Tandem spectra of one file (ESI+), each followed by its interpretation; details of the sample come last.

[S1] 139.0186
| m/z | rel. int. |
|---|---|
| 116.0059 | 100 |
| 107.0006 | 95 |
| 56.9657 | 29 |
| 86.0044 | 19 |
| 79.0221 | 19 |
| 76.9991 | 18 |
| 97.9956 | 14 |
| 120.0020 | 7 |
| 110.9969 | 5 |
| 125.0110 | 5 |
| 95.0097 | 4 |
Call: Probably not a sample metabolite as such: calcium adduct ion, CaC4H7N2O+. This scan alone may not settle the call. (p = 0.91). RT 8.8 min.

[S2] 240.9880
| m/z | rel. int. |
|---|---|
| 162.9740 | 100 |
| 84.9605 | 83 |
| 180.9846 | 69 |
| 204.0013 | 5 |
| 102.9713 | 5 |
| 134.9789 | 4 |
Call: Likely inorganic or metal-containing ion. (p = 0.80). RT 9.8 min.

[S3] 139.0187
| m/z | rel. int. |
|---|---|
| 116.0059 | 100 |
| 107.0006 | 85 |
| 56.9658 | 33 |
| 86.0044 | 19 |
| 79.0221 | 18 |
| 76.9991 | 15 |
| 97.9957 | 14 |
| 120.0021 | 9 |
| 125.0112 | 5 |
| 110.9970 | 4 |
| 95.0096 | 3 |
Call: Probably not a sample metabolite as such: calcium adduct ion, CaC4H7N2O+. This scan alone may not settle the call. (p = 0.91). RT 10.0 min.

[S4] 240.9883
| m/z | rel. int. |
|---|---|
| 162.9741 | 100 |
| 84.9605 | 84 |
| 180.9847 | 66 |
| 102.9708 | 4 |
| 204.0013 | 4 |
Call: Likely inorganic or metal-containing ion. (p = 0.80). RT 9.1 min.

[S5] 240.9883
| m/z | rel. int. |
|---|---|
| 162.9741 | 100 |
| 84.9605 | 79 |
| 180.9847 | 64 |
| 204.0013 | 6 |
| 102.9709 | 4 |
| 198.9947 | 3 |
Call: Likely inorganic or metal-containing ion. (p = 0.80). RT 9.6 min.

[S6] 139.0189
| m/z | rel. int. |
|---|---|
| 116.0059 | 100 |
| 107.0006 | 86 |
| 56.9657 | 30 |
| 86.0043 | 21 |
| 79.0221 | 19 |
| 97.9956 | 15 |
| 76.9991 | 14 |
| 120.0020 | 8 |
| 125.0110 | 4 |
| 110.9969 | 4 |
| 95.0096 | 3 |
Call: Probably not a sample metabolite as such: calcium adduct ion, CaC4H7N2O+. This scan alone may not settle the call. (p = 0.83). RT 9.2 min.

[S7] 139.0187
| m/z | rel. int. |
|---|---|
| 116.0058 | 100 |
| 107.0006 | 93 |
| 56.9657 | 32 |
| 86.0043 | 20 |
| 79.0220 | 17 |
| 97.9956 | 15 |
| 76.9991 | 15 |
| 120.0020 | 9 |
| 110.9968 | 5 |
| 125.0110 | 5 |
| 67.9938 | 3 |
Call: Probably not a sample metabolite as such: calcium adduct ion, CaC4H7N2O+. This scan alone may not settle the call. (p = 0.91). RT 9.4 min.

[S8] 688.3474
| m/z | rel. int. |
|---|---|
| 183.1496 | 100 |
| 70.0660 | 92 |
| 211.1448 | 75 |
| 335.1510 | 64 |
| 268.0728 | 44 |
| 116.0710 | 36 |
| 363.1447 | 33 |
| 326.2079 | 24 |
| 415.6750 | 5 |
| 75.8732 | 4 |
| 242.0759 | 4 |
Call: Best ion formula, uncertain: C36H46N7O7+. (p = 0.50). RT 9.9 min.
Peak formulas, by exact mass: 363.1447 = C19H23O7+ | 326.2079 = C16H28N3O4+ | 268.0728 = C14H10N3O3+ | 211.1448 = C11H19N2O2+ | 183.1496 = C10H19N2O+ | 116.0710 = C5H10NO2+ | 70.0660 = C4H8N+

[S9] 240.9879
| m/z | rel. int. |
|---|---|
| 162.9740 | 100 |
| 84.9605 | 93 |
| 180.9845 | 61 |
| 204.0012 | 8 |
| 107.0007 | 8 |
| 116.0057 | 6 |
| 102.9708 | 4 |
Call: Likely inorganic or metal-containing ion. (p = 0.80). RT 9.2 min.

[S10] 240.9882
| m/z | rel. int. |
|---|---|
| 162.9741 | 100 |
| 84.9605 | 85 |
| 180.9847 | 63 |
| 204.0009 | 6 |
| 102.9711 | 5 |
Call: Likely inorganic or metal-containing ion. (p = 0.80). RT 9.8 min.

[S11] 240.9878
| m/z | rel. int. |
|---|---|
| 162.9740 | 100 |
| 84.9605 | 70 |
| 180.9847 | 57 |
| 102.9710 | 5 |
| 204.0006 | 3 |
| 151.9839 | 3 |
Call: Likely inorganic or metal-containing ion. (p = 0.80). RT 9.5 min.

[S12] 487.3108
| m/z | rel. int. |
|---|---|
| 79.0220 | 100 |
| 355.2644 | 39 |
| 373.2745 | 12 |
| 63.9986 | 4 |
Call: Candidate ion formulas, none certain: C26H47O6S+ (score 0.10, explains 78%). RT 9.4 min.

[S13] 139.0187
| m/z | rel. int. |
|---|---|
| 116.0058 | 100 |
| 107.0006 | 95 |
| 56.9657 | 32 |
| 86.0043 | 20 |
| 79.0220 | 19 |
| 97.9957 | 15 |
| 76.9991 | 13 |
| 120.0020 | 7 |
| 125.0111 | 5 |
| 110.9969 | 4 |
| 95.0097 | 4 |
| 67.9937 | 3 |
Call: Probably not a sample metabolite as such: calcium adduct ion, CaC4H7N2O+. This scan alone may not settle the call. (p = 0.91). RT 9.3 min.

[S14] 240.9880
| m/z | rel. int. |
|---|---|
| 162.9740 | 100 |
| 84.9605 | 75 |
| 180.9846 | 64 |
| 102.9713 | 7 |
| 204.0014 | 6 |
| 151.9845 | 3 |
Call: Likely inorganic or metal-containing ion. (p = 0.80). RT 9.7 min.

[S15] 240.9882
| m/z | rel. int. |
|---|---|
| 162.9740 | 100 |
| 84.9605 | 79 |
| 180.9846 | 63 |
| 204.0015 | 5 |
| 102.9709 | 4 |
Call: Likely inorganic or metal-containing ion. (p = 0.80). RT 9.4 min.

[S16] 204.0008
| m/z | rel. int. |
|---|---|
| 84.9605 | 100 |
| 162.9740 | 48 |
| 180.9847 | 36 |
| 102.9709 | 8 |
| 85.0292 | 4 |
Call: Likely inorganic or metal-containing ion. (p = 0.80). RT 9.6 min.

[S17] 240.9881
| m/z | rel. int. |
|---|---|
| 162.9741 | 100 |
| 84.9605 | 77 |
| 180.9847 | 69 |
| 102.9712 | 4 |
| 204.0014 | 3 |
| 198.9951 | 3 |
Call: Likely inorganic or metal-containing ion. (p = 0.80). RT 8.7 min.

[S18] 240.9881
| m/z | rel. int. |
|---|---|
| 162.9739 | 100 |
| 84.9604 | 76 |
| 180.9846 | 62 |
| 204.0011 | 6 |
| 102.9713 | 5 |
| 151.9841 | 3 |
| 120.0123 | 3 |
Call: Likely inorganic or metal-containing ion. (p = 0.80). RT 9.0 min.

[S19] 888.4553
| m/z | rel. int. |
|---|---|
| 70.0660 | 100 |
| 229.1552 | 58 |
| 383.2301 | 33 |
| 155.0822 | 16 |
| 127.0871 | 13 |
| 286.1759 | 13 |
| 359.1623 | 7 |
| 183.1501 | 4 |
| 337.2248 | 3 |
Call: Fragments with one fitting formula: 155.0822 C7H11N2O2+, 127.0871 C6H11N2O+. RT 8.9 min.

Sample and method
Acquired on: Q Exactive
Preparation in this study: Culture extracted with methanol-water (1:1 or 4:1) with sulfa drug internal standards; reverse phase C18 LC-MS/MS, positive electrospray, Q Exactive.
Extract: methanol-water 1:1
Run type: medium control
Treatment: chemical mixture added
Time: 18 h
Method: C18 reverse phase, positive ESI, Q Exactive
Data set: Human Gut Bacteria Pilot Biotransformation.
